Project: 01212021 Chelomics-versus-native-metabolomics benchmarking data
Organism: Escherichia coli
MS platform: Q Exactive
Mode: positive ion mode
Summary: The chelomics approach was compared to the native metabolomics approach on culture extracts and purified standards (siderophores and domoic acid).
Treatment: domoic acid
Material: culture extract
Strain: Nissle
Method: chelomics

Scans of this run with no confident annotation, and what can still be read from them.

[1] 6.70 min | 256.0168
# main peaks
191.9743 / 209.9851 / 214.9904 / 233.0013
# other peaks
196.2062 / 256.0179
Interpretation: Likely inorganic or metal-containing ion. Estimated probability 0.80.

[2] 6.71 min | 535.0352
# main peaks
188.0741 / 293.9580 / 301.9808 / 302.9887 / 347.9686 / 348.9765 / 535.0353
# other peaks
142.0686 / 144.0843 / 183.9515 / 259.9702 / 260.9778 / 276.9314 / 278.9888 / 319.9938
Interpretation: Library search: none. Tentative formulas, best first: C14H19N2O18S+ (96% of fragment height).

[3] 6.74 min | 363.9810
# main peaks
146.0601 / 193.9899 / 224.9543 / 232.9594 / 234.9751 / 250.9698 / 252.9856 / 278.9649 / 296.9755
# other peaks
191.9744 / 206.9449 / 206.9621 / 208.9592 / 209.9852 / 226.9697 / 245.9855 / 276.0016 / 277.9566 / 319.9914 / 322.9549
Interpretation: Likely inorganic or metal-containing ion. Estimated probability 0.80.

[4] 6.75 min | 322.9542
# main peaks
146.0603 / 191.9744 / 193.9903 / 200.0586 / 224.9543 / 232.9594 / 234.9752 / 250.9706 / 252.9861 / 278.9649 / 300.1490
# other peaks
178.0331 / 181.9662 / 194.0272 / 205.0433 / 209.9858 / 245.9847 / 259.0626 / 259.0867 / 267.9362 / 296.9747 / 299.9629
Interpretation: Likely inorganic or metal-containing ion. Estimated probability 0.80.

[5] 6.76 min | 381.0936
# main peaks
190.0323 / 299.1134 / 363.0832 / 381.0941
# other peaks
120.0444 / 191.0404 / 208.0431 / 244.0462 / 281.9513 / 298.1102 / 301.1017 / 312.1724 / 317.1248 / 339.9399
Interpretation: Tentative composition C17H21N2O4S2+. Estimated probability 0.60.
Assigned peaks: 381.0941: precursor; 363.0832: C17H19N2O3S2+; 301.1017: C16H17N2O2S+; 208.0431: C10H10NO2S+; 190.0323: C10H8NOS+

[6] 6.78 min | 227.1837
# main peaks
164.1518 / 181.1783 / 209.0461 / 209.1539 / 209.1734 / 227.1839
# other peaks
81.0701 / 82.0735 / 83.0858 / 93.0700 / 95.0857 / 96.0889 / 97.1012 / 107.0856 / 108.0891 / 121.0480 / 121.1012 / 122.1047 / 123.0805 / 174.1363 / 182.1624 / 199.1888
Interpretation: The ion is C13H24NO2+. What was isolated is the M+1 isotope of that ion.

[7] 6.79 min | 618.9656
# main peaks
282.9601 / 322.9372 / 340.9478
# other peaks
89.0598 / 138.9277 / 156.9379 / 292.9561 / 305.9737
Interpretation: Likely inorganic or metal-containing ion. Estimated probability 0.80.

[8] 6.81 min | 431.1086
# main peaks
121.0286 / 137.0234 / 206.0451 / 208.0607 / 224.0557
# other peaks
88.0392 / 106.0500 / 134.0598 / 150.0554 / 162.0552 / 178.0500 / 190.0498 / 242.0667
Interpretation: Likely formula C20H18N2O9 ([M+H]+, ion C20H19N2O9+). Estimated probability 0.87.
Assigned peaks: 224.0557: C10H10NO5+; 208.0607: C10H10NO4+; 206.0451: C10H8NO4+; 190.0498: C10H8NO3+; 178.0500: C9H8NO3+; 162.0552: C9H8NO2+; 150.0554: C8H8NO2+; 137.0234: C7H5O3+; 121.0286: C7H5O2+

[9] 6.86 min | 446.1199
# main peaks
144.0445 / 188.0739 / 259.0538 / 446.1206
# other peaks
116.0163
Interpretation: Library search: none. Tentative formulas, best first: C21H24N3O4S2+ (100% of fragment height).

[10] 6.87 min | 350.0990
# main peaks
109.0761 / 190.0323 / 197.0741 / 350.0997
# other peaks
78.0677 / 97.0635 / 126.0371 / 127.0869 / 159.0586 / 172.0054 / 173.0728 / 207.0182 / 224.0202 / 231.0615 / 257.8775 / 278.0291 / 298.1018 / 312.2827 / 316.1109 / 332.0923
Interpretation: Tentative composition C16H20N3O2S2+. Estimated probability 0.50.
Assigned peaks: 350.0997: precursor; 316.1109: C16H18N3O2S+; 298.1018: C16H16N3OS+; 231.0615: C9H15N2OS2+; 224.0202: C10H10NOS2+; 197.0741: C9H13N2OS+; 190.0323: C10H8NOS+; 159.0586: C6H11N2OS+; 127.0869: C6H11N2O+; 109.0761: C6H9N2+

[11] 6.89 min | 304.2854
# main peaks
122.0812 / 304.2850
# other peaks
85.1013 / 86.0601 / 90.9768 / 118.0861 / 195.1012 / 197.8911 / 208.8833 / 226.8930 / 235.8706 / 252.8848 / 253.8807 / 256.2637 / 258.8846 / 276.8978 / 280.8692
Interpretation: Tentative composition C17H38NO3+. Estimated probability 0.64.
Assigned peaks: 304.2850: precursor; 256.2637: C16H34NO+; 122.0812: C4H12NO3+; 118.0861: C5H12NO2+; 86.0601: C4H8NO+; 85.1013: C6H13+

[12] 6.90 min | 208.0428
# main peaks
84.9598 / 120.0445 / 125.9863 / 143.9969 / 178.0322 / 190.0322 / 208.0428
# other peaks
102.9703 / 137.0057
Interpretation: Likely formula C10H9NO2S ([M+H]+, ion C10H10NO2S+). Estimated probability 0.85.
Assigned peaks: 208.0428: precursor; 190.0322: C10H8NOS+; 178.0322: C9H8NOS+; 120.0445: C7H6NO+

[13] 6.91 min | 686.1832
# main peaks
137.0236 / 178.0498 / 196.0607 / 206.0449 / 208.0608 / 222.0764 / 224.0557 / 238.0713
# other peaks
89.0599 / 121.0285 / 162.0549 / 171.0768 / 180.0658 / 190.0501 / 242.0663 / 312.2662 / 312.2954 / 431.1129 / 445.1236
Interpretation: Tentative composition C31H32N3O15+. Estimated probability 0.67.
Assigned peaks: 445.1236: C21H21N2O9+; 242.0663: C10H12NO6+; 238.0713: C11H12NO5+; 224.0557: C10H10NO5+; 222.0764: C11H12NO4+; 208.0608: C10H10NO4+; 206.0449: C10H8NO4+; 196.0607: C9H10NO4+; 190.0501: C10H8NO3+; 180.0658: C9H10NO3+; 178.0498: C9H8NO3+; 171.0768: C7H11N2O3+; 162.0549: C9H8NO2+; 137.0236: C7H5O3+; 121.0285: C7H5O2+
Possible structures (probability): Cc1cc(O)c(O)c(C(=O)NC2COC(=O)C(NC(=O)c3cccc(O)c3O)COC(=O)C(NC(O)c3cccc(O)c3O)COC2=O)c1 as [M+H]+ 18%; O=C(O)c1ccc(C(=O)NCCCCN(CCCNC(=O)c2ccc(C(=O)O)c(O)c2O)C(=O)c2ccc(C(=O)O)c(O)c2O)c(O)c1O as [M+H]+ 13%; O=C(CC1COC(=O)C(NC(=O)c2cccc(O)c2O)COC(=O)C(NC(=O)c2cccc(O)c2O)COC1=O)c1cccc(O)c1O as [M+NH4]+ 5%; other 64%

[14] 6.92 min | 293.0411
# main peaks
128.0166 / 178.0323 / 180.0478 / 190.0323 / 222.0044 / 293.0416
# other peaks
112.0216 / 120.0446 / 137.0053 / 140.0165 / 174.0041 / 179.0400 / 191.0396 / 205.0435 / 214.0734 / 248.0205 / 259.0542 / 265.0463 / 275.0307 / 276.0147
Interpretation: Likely formula C13H12N2O2S2 ([M+H]+, ion C13H13N2O2S2+). Estimated probability 0.86.
Assigned peaks: 293.0416: precursor; 276.0147: C13H10NO2S2+; 275.0307: C13H11N2OS2+; 222.0044: C10H8NOS2+; 190.0323: C10H8NOS+; 180.0478: C9H10NOS+; 179.0400: C9H9NOS+•; 178.0323: C9H8NOS+; 174.0041: C6H8NOS2+; 140.0165: C6H6NOS+; 137.0053: C7H5OS+; 128.0166: C5H6NOS+; 112.0216: C5H6NS+
Possible structures for C13H12N2O2S2 [M+H]+ (probability): O=CC1=CSC(C2CSC(c3ccccc3O)=N2)N1 (in silico) 15%; other 85%

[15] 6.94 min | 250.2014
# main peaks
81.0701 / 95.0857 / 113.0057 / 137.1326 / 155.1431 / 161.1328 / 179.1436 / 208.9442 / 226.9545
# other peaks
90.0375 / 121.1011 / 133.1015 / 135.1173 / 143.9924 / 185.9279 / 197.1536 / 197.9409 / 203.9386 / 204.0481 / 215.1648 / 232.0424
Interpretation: Tentative composition C12H28NO4+. Estimated probability 0.80.
Assigned peaks: 215.1648: C12H23O3+; 197.1536: C12H21O2+; 179.1436: C12H19O+; 161.1328: C12H17+; 155.1431: C10H19O+; 137.1326: C10H17+; 135.1173: C10H15+; 133.1015: C10H13+; 121.1011: C9H13+; 95.0857: C7H11+; 81.0701: C6H9+

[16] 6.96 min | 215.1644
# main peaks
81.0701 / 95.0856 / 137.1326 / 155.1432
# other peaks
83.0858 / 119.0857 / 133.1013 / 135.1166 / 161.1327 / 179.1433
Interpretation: Likely formula C12H22O3 ([M+H]+, ion C12H23O3+). Estimated probability 0.96.
Assigned peaks: 179.1433: C12H19O+; 161.1327: C12H17+; 155.1432: C10H19O+; 137.1326: C10H17+; 119.0857: C9H11+; 95.0856: C7H11+; 83.0858: C6H11+; 81.0701: C6H9+

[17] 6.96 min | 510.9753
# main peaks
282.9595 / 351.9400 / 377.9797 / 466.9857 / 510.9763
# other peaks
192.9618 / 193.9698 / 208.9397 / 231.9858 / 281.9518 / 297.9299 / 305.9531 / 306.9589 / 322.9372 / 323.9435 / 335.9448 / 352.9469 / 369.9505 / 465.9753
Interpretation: Likely inorganic or metal-containing ion. Estimated probability 0.80.

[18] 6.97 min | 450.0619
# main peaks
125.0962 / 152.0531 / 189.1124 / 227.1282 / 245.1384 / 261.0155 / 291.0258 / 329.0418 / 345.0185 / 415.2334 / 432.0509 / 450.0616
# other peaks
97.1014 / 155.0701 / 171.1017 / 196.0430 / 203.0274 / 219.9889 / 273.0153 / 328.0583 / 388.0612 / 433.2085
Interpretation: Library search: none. Tentative formulas, best first: C17H21ClNO9S+ (92% of fragment height). Mass differences fit H2O to 432.0509. Small ions: 125.0962 C8H13O+, 97.1014 C7H13+.

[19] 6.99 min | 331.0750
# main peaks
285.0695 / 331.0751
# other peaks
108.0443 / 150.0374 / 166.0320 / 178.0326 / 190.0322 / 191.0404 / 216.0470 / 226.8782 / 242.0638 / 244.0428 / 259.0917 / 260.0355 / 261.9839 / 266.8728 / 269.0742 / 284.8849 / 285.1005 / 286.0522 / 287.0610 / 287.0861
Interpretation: Likely formula C16H14N2O4S ([M+H]+, ion C16H15N2O4S+). Estimated probability 0.86.
Assigned peaks: 331.0751: precursor; 287.0861: C15H15N2O2S+; 286.0522: C15H12NO3S+; 285.0695: C15H13N2O2S+; 269.0742: C15H13N2OS+; 244.0428: C13H10NO2S+; 242.0638: C14H12NOS+; 216.0470: C12H10NOS+; 190.0322: C10H8NOS+; 178.0326: C9H8NOS+; 166.0320: C8H8NOS+; 150.0374: C8H8NS+; 108.0443: C6H6NO+

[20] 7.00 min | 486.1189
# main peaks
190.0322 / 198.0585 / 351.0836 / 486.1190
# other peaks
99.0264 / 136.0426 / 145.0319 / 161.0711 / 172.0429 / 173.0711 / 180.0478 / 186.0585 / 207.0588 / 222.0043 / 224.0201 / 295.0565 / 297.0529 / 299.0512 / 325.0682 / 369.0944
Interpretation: Tentative composition C20H28N3O5S3+. Estimated probability 0.69.
Assigned peaks: 486.1190: precursor; 369.0944: C16H21N2O4S2+; 351.0836: C16H19N2O3S2+; 325.0682: C14H17N2O3S2+; 295.0565: C13H15N2O2S2+; 207.0588: C10H11N2OS+; 198.0585: C9H12NO2S+; 190.0322: C10H8NOS+; 186.0585: C8H12NO2S+; 180.0478: C9H10NOS+; 173.0711: C10H9N2O+; 172.0429: C7H10NO2S+; 161.0711: C9H9N2O+; 145.0319: C6H9O2S+; 99.0264: C5H7S+
Possible structures for C20H27N3O5S3 [M+H]+ (probability): CSCC(NC(=O)C(C)C(O)C1CSC(C2CSC(c3ccccc3O)=N2)N1)C(=O)O (in silico) 9%; CC(C(=O)NC(CCS)C(=O)O)C(O)C1CSC(C2CSC(c3ccccc3O)=N2)N1 (in silico) 8%; other 83%

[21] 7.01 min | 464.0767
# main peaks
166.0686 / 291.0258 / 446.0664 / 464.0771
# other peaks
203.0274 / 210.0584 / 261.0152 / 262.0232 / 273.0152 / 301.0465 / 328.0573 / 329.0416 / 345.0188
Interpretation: Tentative composition C20H22N3O4S3+. Estimated probability 0.76.
Assigned peaks: 464.0771: precursor; 446.0664: C20H20N3O3S3+; 345.0188: C16H13N2OS3+; 329.0416: C16H13N2O2S2+; 328.0573: C16H14N3OS2+; 291.0258: C13H11N2O2S2+; 273.0152: C13H9N2OS2+; 261.0152: C12H9N2OS2+; 203.0274: C10H7N2OS+; 166.0686: C9H12NS+

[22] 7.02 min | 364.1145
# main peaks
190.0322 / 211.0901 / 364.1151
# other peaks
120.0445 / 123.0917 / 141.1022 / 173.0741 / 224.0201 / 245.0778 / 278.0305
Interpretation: Likely formula C17H21N3O2S2 ([M+H]+, ion C17H22N3O2S2+). Estimated probability 0.85.
Assigned peaks: 364.1151: precursor; 278.0305: C13H12NO2S2+; 245.0778: C10H17N2OS2+; 224.0201: C10H10NOS2+; 211.0901: C10H15N2OS+; 190.0322: C10H8NOS+; 173.0741: C7H13N2OS+; 141.1022: C7H13N2O+; 123.0917: C7H11N2+
